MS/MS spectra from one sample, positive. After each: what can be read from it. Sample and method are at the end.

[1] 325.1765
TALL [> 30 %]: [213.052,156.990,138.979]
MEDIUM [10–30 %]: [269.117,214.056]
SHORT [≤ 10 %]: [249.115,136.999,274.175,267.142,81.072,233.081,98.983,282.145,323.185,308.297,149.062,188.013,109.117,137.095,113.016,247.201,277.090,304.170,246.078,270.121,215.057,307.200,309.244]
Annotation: Ion C14H30O6P+, likely [M+H]+ of C14H29O6P; structure open. A better scan would help confirm this. tR 5.7 min.
Fragment ions: m/z 213.052 C6H14O6P+ (C8H16 lost); m/z 156.990 C2H6O6P+ (C12H24 lost); m/z 138.979 C2H4O5P+ (C12H26O lost); m/z 137.095 C9H13O+ (C5H17O5P lost); m/z 136.999 C3H6O4P+ (C11H24O2 lost)

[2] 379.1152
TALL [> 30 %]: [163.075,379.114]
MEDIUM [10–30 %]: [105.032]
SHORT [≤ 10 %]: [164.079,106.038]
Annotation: Ion C20H20NaO6+, likely [M+Na]+ of C20H20O6; structure open. Likely class: Benzene and substituted derivatives. tR 5.9 min.
Structure candidates for C20H20O6 [M+Na]+, most likely first: CC(COC(=O)C(C)OC(=O)c1ccccc1)OC(=O)c1ccccc1 (in silico), p=6%; CC(COC(=O)c1ccccc1)OC(=O)C(C)OC(=O)c1ccccc1 (in silico), p=4%; something else, p=90%
Fragment ions: m/z 379.114 C20H20NaO6+ precursor; m/z 163.075 C10H11O2+; m/z 105.032 C7H5O+

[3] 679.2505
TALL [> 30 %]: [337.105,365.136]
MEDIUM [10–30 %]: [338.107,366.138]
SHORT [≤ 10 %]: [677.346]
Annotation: Best ion formula, uncertain: C38H40NaO10+. This ion alone may not settle the call. tR 5.8 min.
Fragment ions: m/z 337.105 C18H18NaO5+

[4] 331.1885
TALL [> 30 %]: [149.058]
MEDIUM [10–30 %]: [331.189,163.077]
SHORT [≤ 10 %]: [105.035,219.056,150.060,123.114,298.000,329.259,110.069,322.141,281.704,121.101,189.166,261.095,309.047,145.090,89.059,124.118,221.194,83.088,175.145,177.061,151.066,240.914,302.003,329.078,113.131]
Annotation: Best ion formula, uncertain: C20H27O4+. A better scan would help confirm this. tR 5.6 min.

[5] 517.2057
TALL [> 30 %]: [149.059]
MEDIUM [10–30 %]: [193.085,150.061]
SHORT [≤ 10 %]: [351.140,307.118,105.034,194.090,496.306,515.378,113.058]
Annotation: Best ion formula, uncertain: C27H33O10+. Likely class: Benzene and substituted derivatives. tR 5.7 min.
Structure candidates for C27H32O10 [M+H]+, most likely first: O=C(CCCC(=O)OCCOCCOC(=O)c1ccccc1)OCCOCCOC(=O)c1ccccc1 (in silico), p=15%; CC(C)(C(=O)OCCOCCOC(=O)c1ccccc1)C(=O)OCCOCCOC(=O)c1ccccc1 (in silico), p=3%; something else, p=82%
Fragment ions: m/z 307.118 C16H19O6+; m/z 193.085 C11H13O3+; m/z 149.059 C9H9O2+; m/z 105.034 C7H5O+

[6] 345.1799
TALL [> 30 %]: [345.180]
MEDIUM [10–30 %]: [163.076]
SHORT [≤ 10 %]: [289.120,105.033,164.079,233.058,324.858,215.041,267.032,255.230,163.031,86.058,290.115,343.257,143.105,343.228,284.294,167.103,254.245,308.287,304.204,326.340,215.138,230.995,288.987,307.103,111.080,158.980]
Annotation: Ion formula C19H25N2O4+; adduct and structure open. A better scan would help confirm this. tR 5.7 min.
Fragment ions: m/z 345.180 C19H25N2O4+ precursor; m/z 215.138 C10H19N2O3+ (C9H6O lost); m/z 167.103 C5H15N2O4+ (C14H10 lost); m/z 163.076 C10H11O2+ (C9H14N2O2 lost); m/z 111.080 C7H11O+; m/z 105.033 C7H5O+

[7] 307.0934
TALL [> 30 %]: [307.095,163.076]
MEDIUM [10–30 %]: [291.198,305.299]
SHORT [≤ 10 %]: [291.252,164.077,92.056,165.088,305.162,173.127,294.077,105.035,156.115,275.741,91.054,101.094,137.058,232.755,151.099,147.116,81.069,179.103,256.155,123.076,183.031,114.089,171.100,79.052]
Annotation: Best ion formula, uncertain: C17H16NaO4+. tR 5.7 min.
Fragment ions: m/z 307.095 C17H16NaO4+ precursor; m/z 163.076 C10H11O2+ (C7H5NaO2 lost); m/z 137.058 C6H10NaO2+ (C11H6O2 lost); m/z 91.054 C7H7+; m/z 81.069 C6H9+

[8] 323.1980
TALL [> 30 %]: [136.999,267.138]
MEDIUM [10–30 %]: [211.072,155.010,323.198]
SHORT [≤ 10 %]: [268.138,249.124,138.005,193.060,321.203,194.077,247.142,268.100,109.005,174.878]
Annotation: Best ion formula, uncertain: C15H32O5P+. A better scan would help confirm this. tR 5.7 min.
Structure candidates for C15H31O5P [M+H]+, most likely first: (1-dodecoxy-1-oxopropan-2-yl)phosphonic acid, CCCCCCCCCCCCOC(=O)C(C)P(=O)(O)O, p=16%; butyl 3-dibutoxyphosphorylpropanoate, CCCCOC(=O)CCP(=O)(OCCCC)OCCCC, p=4%; (3-dodecoxy-3-oxopropyl)phosphonic acid, CCCCCCCCCCCCOC(=O)CCP(=O)(O)O, p=3%; butyl 3-[bis[(2-methylpropan-2-yl)oxy]phosphoryl]propanoate, CCCCOC(=O)CCP(=O)(OC(C)(C)C)OC(C)(C)C, p=3%; something else, p=74%
Fragment ions: m/z 323.198 C15H32O5P+ precursor; m/z 249.124 C11H22O4P+ (C4H10O lost); m/z 211.072 C7H16O5P+ (C8H16 lost); m/z 155.010 C3H8O5P+ (C12H24 lost); m/z 136.999 C3H6O4P+ (C12H26O lost)

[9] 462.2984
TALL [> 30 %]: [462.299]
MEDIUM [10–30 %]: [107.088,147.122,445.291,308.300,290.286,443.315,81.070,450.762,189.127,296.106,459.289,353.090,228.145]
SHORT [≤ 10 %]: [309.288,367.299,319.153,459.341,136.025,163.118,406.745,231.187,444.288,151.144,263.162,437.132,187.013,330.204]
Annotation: Best ion formula, uncertain: C23H45NO6P+. The call may need more than this one scan. tR 5.7 min.

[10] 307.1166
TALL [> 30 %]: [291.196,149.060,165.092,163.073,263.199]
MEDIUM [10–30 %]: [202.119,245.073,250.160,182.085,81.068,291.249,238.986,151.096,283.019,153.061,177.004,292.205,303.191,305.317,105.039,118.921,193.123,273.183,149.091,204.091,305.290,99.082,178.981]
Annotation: Best ion formula, uncertain: C16H19O6+. A better scan would help confirm this. tR 5.7 min.

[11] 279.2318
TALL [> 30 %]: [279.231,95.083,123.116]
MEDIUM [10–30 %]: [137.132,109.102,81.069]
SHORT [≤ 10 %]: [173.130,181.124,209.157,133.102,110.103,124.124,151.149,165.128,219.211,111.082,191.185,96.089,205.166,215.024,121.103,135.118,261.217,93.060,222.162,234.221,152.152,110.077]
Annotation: Ion formula C18H31O2+; adduct and structure open. tR 5.8 min.

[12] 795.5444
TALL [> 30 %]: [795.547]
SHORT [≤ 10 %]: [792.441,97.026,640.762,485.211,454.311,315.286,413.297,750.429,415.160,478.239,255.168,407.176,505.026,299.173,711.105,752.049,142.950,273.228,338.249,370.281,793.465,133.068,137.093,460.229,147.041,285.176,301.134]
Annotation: Best ion formula, uncertain: C39H80NaO14+. This ion alone may not settle the call. tR 5.8 min.

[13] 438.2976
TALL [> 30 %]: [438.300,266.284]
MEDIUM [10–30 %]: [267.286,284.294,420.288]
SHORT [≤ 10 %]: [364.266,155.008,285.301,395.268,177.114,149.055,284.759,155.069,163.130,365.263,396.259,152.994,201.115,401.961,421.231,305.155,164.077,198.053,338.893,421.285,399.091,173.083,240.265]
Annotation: Tentatively the lipid LPE O-16:1 (C21H44NO6P, [M+H]+). A better scan would help confirm this. tR 5.8 min.
Fragment ions: m/z 438.300 C21H45NO6P+ precursor; m/z 420.288 C21H43NO5P+ (H2O lost); m/z 284.294 C18H38NO+ (C3H7O5P lost); m/z 266.284 C18H36N+ (C3H9O6P lost)

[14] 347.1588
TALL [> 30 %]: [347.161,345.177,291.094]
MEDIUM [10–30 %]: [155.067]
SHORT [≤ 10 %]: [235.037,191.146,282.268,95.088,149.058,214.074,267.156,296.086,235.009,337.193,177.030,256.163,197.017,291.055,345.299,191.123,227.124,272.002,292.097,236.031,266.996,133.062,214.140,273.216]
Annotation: Best ion formula, uncertain: C14H29NaO6P+. A better scan would help confirm this. tR 5.7 min.

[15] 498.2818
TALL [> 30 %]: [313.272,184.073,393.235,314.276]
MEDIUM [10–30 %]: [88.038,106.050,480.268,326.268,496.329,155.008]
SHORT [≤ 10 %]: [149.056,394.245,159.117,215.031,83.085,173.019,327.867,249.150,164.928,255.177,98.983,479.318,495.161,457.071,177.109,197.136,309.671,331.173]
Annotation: Tentatively the lipid LPS 16:0 (C22H44NO9P, [M+H]+). tR 5.6 min.
Fragment ions: m/z 326.268 C19H36NO3+ (C3H9O6P lost); m/z 313.272 C19H37O3+ (C3H8NO6P lost); m/z 249.150 C15H21O3+; m/z 215.031 C5H12O7P+; m/z 184.073 C5H15NO4P+; m/z 159.117 C12H15+; m/z 106.050 C3H8NO3+; m/z 98.983 H4O4P+; m/z 88.038 C3H6NO2+; m/z 83.085 C6H11+

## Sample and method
Sample origin: Homo sapiens
Mass spectrometer: maXis
Material: feces
Title: Danone fermentation study
